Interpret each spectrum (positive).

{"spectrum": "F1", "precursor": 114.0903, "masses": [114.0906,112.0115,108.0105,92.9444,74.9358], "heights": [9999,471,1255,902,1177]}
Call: Ion formula probably C6H12NO+. RT 7.9 min.

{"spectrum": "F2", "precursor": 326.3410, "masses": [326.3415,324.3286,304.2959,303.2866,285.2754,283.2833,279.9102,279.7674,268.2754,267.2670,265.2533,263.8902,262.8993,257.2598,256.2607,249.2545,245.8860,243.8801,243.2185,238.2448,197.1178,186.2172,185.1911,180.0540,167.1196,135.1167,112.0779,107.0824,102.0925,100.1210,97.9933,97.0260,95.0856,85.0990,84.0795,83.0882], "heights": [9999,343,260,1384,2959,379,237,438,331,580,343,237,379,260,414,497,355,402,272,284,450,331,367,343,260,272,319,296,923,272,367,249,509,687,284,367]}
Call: Neutral losses: C3H9N to 267.2670. Low-mass fragments fit 95.0856 C7H11+, 84.0795 C5H10N+. RT 7.4 min.

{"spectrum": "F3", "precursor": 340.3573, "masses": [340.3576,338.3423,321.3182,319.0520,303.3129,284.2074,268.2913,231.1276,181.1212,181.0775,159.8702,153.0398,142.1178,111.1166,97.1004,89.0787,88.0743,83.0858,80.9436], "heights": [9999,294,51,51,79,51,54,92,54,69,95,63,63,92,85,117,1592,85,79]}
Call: Ion formula probably C22H46NO+. (p = 0.84). RT 8.0 min.
Structure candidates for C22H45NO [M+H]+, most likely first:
Docosanamide, CCCCCCCCCCCCCCCCCCCCCC(N)=O, p=0.17
something else, p=0.83
Annotated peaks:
m/z 83.0858 C6H11+
m/z 88.0743 C4H10NO+
m/z 97.1004 C7H13+
m/z 111.1166 C8H15+
m/z 340.3576 C22H46NO+ precursor

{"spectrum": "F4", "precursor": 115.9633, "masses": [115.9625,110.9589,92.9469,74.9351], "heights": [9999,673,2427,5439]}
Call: Reads as inorganic or metal-containing ion. (p = 0.80). RT 7.3 min.

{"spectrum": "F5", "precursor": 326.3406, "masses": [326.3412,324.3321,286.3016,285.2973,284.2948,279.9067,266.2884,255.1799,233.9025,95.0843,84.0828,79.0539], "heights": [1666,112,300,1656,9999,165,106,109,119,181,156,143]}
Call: Ion formula probably C21H44NO+. A better scan would help confirm this. RT 7.8 min.

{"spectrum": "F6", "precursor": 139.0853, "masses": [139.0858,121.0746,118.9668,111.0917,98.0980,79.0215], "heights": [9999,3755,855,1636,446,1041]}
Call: Neutral losses: H2O to 121.0746. Low-mass fragments fit 121.0746 C7H9N2+, 111.0917 C6H11N2+. RT 8.6 min.

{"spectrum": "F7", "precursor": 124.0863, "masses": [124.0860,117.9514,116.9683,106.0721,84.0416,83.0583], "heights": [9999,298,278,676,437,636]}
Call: Ion formula probably C6H10N3+. A better scan would help confirm this. RT 8.0 min.

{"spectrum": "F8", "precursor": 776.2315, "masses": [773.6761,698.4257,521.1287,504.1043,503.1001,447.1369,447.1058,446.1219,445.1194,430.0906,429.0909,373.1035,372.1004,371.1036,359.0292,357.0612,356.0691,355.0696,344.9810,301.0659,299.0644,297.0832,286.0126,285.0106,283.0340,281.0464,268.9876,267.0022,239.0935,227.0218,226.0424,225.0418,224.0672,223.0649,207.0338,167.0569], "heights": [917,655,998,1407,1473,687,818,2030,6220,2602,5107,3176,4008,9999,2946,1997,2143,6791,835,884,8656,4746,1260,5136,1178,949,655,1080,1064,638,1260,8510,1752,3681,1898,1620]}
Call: Reads as siloxane background ion. A better scan would help confirm this. (p = 0.93). RT 8.4 min.

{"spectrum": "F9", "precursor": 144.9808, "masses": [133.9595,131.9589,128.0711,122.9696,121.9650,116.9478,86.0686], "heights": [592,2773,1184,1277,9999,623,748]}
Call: Reads as inorganic or metal-containing ion. (p = 0.80). RT 8.1 min.

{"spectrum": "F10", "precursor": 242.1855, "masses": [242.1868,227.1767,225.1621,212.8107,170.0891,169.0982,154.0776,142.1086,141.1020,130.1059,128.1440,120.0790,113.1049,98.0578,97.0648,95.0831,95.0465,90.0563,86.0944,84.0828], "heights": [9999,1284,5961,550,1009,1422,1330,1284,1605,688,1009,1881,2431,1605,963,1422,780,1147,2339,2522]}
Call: Low-mass fragments fit 141.1020 C7H13N2O+, 97.0648 C6H9O+. RT 8.2 min.

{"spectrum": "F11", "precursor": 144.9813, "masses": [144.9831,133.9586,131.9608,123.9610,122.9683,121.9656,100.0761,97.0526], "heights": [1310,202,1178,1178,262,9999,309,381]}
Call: Reads as inorganic or metal-containing ion. (p = 0.80). RT 8.6 min.

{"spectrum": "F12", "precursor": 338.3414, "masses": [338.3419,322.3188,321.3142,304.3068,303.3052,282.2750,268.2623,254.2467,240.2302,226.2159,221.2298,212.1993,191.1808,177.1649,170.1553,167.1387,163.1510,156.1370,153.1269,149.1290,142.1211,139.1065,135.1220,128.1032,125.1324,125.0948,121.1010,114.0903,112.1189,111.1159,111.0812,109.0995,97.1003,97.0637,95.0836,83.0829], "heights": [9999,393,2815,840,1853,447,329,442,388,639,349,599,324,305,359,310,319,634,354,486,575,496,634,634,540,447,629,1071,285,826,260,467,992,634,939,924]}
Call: Tentatively the lipid FA 22:1 amide (C22H43NO, [M+H]+). (p = 0.55). RT 7.8 min.
Annotated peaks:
m/z 97.0637 C6H9O+
m/z 97.1003 C7H13+
m/z 109.0995 C8H13+
m/z 111.1159 C8H15+
m/z 114.0903 C6H12NO+
m/z 121.1010 C9H13+
m/z 125.0948 C8H13O+
m/z 125.1324 C9H17+
m/z 142.1211 C8H16NO+
m/z 153.1269 C10H17O+
m/z 156.1370 C9H18NO+
m/z 212.1993 C13H26NO+
m/z 226.2159 C14H28NO+
m/z 240.2302 C15H30NO+
m/z 254.2467 C16H32NO+
m/z 268.2623 C17H34NO+
m/z 321.3142 C22H41O+
m/z 338.3419 C22H44NO+ precursor

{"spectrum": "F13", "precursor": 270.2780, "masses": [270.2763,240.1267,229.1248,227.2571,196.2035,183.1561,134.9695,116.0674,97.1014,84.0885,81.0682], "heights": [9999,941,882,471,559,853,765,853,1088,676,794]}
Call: Ion formula probably C17H36NO+. RT 7.3 min.

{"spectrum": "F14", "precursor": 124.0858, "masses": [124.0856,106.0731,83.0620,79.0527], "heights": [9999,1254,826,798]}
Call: Composition C6H10N3+; not identified further. A better scan would help confirm this. RT 7.4 min.

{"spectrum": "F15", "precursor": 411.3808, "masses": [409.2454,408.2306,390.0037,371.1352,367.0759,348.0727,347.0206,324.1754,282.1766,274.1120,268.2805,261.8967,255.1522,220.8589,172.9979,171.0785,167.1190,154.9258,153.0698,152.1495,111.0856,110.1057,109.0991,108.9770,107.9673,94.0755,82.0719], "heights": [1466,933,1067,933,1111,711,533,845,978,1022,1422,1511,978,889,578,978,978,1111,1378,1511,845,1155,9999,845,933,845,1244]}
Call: Composition C26H51O3+; not identified further. A better scan would help confirm this. Some main peaks are unassigned, so the spectrum may be mixed. RT 7.7 min.

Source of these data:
Sample origin: Escherichia coli
Mass spectrometer: maXis 4G
Preparation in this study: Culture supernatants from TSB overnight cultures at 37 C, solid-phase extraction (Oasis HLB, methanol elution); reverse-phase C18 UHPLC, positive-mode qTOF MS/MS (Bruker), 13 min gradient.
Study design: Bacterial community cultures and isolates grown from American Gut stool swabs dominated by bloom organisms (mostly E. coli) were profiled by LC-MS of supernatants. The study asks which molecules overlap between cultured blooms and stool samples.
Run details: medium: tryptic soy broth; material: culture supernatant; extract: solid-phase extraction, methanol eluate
Project: AMG Bloom Attack
MassIVE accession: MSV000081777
